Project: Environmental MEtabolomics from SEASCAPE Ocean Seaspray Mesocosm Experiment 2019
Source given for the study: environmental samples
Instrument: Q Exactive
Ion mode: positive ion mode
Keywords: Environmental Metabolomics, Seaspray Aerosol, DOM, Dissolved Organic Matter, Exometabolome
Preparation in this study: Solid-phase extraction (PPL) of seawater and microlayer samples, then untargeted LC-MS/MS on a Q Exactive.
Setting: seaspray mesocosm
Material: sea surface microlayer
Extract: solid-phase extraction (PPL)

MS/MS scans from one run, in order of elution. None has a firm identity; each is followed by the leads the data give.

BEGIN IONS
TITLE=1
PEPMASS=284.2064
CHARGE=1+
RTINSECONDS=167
89.0594 100 C4H9O2+ loss of C8H21NO4
107.0699 7 C4H11O3+ loss of C8H19NO3
133.0857 93 C6H13O3+ loss of C6H17NO3
151.0962 12 C6H15O4+ loss of C6H15NO2
177.1120 14
195.1226 9 C8H19O5+ loss of C4H11NO
239.1486 46 C10H23O6+ loss of C2H7N
END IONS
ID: [M+NH4]+ of C12H26O6; best candidate, uncertain: 3,6,9,12,15-Pentaoxaheptadecan-1-ol, CCOCCOCCOCCOCCOCCO. Class: Organooxygen compounds.
Chance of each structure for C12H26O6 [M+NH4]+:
- 0.54 3,6,9,12,15-Pentaoxaheptadecan-1-ol, CCOCCOCCOCCOCCOCCO
- 0.46 none of these

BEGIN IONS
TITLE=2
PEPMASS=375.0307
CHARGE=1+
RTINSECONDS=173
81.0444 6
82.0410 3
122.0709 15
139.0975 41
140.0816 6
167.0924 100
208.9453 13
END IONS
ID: Candidate ion formulas, none certain: C9H13N4NaO9P+ (100% of fragment height); C16H12ClN4O3S+ (100% of fragment height); C15H12N4O4PS+ (100% of fragment height). The first would be C9H13N4O9P as [M+Na]+. If C9H13N4NaO9P+: fragment formulas: 208.9453 C2H3NaO8P+, 167.0924 C7H11N4O+, 140.0816 C6H10N3O+, 139.0975 C6H11N4+, 122.0709 C6H8N3+, 81.0444 C4H5N2+.

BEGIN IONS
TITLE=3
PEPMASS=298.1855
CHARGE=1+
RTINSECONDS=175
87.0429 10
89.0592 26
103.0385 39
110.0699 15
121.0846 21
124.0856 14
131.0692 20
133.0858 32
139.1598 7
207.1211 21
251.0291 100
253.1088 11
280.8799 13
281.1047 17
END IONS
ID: Likely formula C12H24O7 ([M+NH4]+, ion C12H28NO7+).

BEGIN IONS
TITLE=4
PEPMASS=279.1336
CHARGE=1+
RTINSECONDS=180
147.0913 100 C9H11N2+ from *n1cnc2cc(C)c(C)cc21
149.0218 5
149.0584 3
193.0478 3
219.0557 8
261.1218 6 C14H17N2O3+ loss of H2O
279.1327 20 C14H19N2O4+ (precursor)
END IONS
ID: Likely alpha-ribazole, Cc1cc2ncn(C3OC(CO)C(O)C3O)c2cc1C (C14H18N2O4, [M+H]+). A better scan would help confirm this.
Chance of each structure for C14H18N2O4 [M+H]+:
- 0.70 alpha-ribazole, Cc1cc2ncn(C3OC(CO)C(O)C3O)c2cc1C
- 0.30 none of these

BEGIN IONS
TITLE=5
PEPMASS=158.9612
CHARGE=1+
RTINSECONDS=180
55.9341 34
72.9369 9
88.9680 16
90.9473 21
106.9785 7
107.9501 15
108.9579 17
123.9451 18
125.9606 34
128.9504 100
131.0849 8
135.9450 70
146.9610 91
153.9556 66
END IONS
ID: Likely inorganic or metal-containing ion.

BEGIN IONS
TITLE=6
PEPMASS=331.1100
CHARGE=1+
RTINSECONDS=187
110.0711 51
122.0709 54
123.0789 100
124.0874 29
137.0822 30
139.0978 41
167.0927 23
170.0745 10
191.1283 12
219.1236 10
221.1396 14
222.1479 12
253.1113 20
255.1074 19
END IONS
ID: Low-mass fragments fit 122.0709 C6H8N3+, 110.0711 C5H8N3+. Commonly read as 110.0711 (histidine immonium), though other structures fit.

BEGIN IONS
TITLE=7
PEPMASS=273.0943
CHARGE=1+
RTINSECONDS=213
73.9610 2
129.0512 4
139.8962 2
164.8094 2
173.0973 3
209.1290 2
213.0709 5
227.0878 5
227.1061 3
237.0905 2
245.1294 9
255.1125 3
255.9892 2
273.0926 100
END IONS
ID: Best ion formula, uncertain: C10H18NaO7+. A better scan would help confirm this.

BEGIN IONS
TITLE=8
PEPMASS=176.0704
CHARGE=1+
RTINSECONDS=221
130.0284 27
133.0281 6 C8H5O2+ loss of C2H5N
148.0390 60 C8H6NO2+ loss of C2H4
176.0707 100 C10H10NO2+ (precursor)
END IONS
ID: [M+H]+ of C10H9NO2; best candidate, uncertain: 2-ethylisoindole-1,3-dione, CCN1C(=O)c2ccccc2C1=O.
Chance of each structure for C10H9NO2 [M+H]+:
- 0.57 2-ethylisoindole-1,3-dione, CCN1C(=O)c2ccccc2C1=O
- 0.43 none of these
